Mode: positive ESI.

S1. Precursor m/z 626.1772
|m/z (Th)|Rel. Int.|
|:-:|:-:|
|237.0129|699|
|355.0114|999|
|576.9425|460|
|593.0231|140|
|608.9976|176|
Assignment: Reads as siloxane background ion. This scan alone may not settle the call. RT = 17.6 min

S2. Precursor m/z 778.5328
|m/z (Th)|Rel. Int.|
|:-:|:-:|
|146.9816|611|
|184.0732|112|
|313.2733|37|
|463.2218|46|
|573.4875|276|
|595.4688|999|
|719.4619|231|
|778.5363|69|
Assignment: Ion formula probably C42H78NNaO8P+. Likely class: Glycerophospholipids. RT = 17.6 min.
Peak assignments: 778.5363: C42H78NNaO8P+ precursor; 719.4619: C39H69NaO8P+; 463.2218: C23H37NaO6P+; 146.9816: C2H5NaO4P+

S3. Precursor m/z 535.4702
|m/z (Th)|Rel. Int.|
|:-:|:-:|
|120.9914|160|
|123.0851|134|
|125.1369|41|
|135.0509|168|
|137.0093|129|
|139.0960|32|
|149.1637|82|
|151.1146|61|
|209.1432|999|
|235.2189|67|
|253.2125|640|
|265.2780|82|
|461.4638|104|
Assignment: The ion is C34H63O4+. This scan alone may not settle the call. Some main peaks are unassigned, so the spectrum may be mixed. RT = 17.7 min

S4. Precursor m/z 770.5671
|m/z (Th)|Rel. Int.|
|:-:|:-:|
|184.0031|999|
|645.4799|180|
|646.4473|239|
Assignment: Ion formula probably C43H81NO8P+. Likely class: Glycerophospholipids. RT = 17.8 min

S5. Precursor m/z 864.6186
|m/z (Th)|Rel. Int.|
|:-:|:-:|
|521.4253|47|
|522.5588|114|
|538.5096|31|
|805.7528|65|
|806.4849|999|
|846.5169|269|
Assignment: Ion formula probably C46H88NO13+. What was isolated is the M+2 isotope of that ion. RT = 18.0 min

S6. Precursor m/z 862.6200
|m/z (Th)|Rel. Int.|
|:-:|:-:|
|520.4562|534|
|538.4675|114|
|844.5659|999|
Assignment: The ion is C46H88NO13+. This scan alone may not settle the call. Some main peaks are unassigned, so the spectrum may be mixed. RT = 18.0 min

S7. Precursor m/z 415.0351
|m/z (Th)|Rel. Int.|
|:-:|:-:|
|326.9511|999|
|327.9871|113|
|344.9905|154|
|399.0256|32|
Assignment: Reads as inorganic or metal-containing ion. This scan alone may not settle the call. RT = 18.3 min

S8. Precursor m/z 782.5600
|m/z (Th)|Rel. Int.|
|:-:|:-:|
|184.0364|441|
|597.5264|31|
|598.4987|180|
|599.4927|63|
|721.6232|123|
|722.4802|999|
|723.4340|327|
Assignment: Ion formula probably C42H82NNaO8P+. This scan alone may not settle the call. RT = 18.7 min

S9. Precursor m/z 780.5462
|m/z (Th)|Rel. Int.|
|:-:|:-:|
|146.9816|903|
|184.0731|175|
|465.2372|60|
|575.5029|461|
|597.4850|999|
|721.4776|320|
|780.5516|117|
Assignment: Likely formula C42H80NO8P ([M+Na]+, ion C42H80NNaO8P+). Likely class: Glycerophospholipids. RT = 18.8 min.
Peak assignments: 780.5516: C42H80NNaO8P+ precursor; 721.4776: C39H71NaO8P+; 465.2372: C23H39NaO6P+; 146.9816: C2H5NaO4P+

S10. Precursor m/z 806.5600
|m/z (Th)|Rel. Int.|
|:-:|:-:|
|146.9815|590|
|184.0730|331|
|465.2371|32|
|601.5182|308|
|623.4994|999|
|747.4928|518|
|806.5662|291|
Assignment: Ion formula probably C44H82NNaO8P+. Likely class: Glycerophospholipids. This scan alone may not settle the call. RT = 19.0 min.
Peak assignments: 806.5662: C44H82NNaO8P+ precursor; 747.4928: C41H73NaO8P+; 146.9815: C2H5NaO4P+

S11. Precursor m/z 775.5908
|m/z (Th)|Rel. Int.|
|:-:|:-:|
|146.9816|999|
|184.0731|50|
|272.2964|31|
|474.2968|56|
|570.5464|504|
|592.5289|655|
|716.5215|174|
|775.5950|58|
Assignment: Ion formula probably C42H84N2O8P+. Another ion of the same compound would help confirm this. RT = 19.1 min.
Peak assignments: 775.5950: C42H84N2O8P+ precursor; 716.5215: C39H75NO8P+; 592.5289: C37H70NO4+; 570.5464: C35H72NO4+; 474.2968: C24H45NO6P+; 184.0731: C5H15NO4P+

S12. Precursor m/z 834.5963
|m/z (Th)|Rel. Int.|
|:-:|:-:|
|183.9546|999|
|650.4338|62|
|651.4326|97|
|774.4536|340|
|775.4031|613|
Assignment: Ion formula probably C48H85NO8P+. This scan alone may not settle the call. RT = 19.4 min

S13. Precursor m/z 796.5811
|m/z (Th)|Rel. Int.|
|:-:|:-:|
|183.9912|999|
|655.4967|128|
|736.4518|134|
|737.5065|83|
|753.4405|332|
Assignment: Ion formula probably C45H83NO8P+. This scan alone may not settle the call. RT = 19.5 min.
Peak assignments: 737.5065: C42H74O8P+; 183.9912: C7H5O4P+•

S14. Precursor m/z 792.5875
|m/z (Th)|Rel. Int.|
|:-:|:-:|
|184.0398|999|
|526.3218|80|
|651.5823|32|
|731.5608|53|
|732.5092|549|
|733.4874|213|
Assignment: Ion formula probably C46H83NO7P+. RT = 19.6 min.
Peak assignments: 732.5092: C43H73O7P+•; 184.0398: C11H6NO2+

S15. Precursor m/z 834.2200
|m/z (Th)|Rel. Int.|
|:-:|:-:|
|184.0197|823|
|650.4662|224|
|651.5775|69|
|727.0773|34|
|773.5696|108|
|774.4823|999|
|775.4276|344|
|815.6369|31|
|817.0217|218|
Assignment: Reads as siloxane background ion. This scan alone may not settle the call. RT = 19.6 min

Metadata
MS platform: LTQ Velos ETD
Method: LC-MS/MS lipidomics, positive mode
Run type: pooled QC
Title: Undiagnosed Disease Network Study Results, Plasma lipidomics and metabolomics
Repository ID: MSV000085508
